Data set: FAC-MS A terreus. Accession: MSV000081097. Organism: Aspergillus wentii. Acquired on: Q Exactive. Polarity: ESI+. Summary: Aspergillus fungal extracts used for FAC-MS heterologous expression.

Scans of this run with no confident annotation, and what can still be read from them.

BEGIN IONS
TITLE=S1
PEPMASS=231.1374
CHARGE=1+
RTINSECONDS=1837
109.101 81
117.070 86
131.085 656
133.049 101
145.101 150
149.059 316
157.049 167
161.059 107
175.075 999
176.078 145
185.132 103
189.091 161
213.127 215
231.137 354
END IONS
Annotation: Fragments with one fitting formula: 145.101 C11H13+, 131.085 C10H11+, 117.070 C9H9+, 109.101 C8H13+.

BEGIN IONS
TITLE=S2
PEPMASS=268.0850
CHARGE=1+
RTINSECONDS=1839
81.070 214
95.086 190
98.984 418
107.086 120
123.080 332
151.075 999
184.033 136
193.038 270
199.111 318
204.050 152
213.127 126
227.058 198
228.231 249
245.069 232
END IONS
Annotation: Fragments with one fitting formula: 123.080 C8H11O+, 107.086 C8H11+, 95.086 C7H11+.

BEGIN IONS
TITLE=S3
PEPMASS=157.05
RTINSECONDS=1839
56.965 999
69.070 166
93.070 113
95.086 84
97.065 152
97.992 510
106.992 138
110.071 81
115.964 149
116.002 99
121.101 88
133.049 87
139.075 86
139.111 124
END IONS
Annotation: Fragments with one fitting formula: 97.065 C6H9O+.

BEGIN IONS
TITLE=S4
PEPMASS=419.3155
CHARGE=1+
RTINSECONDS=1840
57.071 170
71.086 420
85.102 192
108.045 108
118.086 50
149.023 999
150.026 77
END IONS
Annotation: Fragments with one fitting formula: 118.086 C5H12NO2+, 108.045 C6H6NO+.

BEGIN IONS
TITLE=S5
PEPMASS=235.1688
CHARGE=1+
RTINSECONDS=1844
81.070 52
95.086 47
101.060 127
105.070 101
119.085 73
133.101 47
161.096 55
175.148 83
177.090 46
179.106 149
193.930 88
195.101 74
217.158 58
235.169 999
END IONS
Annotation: Fragments with one fitting formula: 161.096 C11H13O+, 133.101 C10H13+, 119.085 C9H11+, 105.070 C8H9+, 101.060 C5H9O2+, 95.086 C7H11+.

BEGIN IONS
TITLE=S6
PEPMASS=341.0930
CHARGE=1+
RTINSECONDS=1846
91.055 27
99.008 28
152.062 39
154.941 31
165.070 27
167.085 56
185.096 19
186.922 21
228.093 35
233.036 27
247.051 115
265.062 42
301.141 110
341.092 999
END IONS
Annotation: Fragments with one fitting formula: 99.008 C4H3O3+.

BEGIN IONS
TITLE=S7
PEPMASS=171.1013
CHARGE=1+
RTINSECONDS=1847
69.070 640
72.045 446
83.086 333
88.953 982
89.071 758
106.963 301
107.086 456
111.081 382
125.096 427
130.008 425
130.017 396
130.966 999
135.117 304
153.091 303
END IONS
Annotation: Fragments with one fitting formula: 125.096 C8H13O+, 111.081 C7H11O+, 107.086 C8H11+.

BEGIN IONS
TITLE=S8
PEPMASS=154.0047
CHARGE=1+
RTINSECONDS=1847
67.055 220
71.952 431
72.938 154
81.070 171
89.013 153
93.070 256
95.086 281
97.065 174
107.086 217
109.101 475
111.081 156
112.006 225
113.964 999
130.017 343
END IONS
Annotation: Unknown.

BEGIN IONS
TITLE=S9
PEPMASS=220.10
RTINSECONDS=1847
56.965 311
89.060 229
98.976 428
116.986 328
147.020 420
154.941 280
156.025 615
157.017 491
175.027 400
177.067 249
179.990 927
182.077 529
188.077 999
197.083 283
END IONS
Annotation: Not annotated.

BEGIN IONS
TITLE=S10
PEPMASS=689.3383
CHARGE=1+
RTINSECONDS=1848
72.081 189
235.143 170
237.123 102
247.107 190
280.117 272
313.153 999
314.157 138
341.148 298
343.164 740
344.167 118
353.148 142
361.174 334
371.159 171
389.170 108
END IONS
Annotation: Not annotated.

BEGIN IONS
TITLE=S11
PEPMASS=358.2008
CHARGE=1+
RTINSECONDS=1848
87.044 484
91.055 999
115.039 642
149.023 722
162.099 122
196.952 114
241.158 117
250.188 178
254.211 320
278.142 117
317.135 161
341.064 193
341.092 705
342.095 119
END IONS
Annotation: Fragments with one fitting formula: 115.039 C5H7O3+, 91.055 C7H7+.

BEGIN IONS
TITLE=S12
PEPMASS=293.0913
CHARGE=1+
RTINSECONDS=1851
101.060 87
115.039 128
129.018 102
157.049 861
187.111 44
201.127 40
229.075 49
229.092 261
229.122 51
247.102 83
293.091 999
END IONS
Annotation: Fragments with one fitting formula: 157.049 C7H9O4+, 129.018 C5H5O4+, 115.039 C5H7O3+, 101.060 C5H9O2+.

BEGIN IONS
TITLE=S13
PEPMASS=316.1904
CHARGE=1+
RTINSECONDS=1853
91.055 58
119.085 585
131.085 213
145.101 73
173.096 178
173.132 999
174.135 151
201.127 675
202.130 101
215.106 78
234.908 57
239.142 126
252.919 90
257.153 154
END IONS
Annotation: Fragments with one fitting formula: 173.132 C13H17+, 145.101 C11H13+, 131.085 C10H11+, 119.085 C9H11+, 91.055 C7H7+.

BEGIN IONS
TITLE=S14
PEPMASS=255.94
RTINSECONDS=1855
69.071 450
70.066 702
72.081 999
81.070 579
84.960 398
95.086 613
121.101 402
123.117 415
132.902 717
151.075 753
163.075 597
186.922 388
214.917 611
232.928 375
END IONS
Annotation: Unknown.

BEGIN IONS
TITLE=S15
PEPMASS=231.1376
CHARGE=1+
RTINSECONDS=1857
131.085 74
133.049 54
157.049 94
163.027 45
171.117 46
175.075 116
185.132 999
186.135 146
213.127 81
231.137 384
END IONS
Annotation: Fragments with one fitting formula: 131.085 C10H11+.

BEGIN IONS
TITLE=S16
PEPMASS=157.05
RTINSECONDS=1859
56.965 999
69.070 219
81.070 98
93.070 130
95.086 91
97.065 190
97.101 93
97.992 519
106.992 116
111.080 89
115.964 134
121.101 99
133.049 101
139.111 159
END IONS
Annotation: Fragments with one fitting formula: 97.065 C6H9O+.

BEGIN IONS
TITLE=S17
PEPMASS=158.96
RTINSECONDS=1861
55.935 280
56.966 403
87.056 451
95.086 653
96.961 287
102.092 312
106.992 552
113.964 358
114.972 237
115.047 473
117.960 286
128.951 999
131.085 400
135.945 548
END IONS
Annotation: Unknown.

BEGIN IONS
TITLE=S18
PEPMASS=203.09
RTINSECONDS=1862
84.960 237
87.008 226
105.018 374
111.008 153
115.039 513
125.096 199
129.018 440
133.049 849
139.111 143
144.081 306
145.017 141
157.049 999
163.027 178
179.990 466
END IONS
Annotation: Fragments with one fitting formula: 157.049 C7H9O4+, 133.049 C5H9O4+, 129.018 C5H5O4+, 125.096 C8H13O+, 115.039 C5H7O3+, 105.018 C3H5O4+.

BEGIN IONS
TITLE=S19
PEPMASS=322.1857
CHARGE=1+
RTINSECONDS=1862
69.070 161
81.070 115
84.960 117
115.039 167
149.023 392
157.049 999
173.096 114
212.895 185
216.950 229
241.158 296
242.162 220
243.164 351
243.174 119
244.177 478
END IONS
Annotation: Fragments with one fitting formula: 115.039 C5H7O3+.

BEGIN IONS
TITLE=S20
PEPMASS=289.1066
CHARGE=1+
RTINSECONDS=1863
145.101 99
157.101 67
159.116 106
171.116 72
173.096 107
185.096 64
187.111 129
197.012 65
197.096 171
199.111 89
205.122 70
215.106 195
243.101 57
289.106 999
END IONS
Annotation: Fragments with one fitting formula: 171.116 C13H15+, 159.116 C12H15+, 157.101 C12H13+, 145.101 C11H13+.

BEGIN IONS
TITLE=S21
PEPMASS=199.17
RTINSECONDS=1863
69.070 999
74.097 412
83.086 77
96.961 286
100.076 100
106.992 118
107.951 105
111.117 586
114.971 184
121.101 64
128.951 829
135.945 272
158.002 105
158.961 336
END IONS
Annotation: Fragments with one fitting formula: 111.117 C8H15+.

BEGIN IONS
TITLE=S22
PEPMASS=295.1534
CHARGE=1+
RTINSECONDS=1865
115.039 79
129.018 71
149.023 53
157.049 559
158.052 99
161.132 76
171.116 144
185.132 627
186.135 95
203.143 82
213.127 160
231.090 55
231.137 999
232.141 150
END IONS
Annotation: Fragments with one fitting formula: 171.116 C13H15+, 161.132 C12H17+, 157.049 C7H9O4+, 129.018 C5H5O4+, 115.039 C5H7O3+.

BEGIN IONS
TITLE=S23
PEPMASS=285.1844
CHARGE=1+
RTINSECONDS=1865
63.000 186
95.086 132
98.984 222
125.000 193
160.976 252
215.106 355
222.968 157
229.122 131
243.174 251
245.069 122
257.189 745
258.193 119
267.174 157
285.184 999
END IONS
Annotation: Fragments with one fitting formula: 95.086 C7H11+.

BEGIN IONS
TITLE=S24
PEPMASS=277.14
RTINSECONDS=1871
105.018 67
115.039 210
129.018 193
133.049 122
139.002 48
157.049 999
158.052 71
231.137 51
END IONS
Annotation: Fragments with one fitting formula: 157.049 C7H9O4+, 133.049 C5H9O4+, 129.018 C5H5O4+, 115.039 C5H7O3+, 105.018 C3H5O4+.

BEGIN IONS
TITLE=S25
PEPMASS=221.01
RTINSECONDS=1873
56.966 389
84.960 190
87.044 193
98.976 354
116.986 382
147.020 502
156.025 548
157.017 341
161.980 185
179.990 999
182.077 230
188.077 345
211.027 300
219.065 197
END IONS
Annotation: Unknown.

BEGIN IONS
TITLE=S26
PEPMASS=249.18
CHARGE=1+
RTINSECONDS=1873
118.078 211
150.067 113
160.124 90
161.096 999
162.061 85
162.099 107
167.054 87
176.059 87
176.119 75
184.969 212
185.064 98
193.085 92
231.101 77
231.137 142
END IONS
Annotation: Not annotated.

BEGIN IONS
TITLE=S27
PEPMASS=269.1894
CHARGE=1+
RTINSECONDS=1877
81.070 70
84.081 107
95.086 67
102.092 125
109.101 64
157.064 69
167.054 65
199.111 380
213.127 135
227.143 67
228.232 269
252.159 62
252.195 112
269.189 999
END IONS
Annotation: Fragments with one fitting formula: 109.101 C8H13+, 95.086 C7H11+.

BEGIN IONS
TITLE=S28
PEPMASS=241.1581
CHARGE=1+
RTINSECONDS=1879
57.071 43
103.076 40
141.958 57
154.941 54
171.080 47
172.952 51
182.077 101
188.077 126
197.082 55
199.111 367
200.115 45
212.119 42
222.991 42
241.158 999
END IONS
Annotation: Fragments with one fitting formula: 171.080 C12H11O+.

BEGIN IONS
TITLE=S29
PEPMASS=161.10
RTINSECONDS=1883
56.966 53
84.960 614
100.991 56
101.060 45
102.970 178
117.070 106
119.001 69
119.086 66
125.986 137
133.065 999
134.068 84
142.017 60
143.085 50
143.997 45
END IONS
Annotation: No annotation.
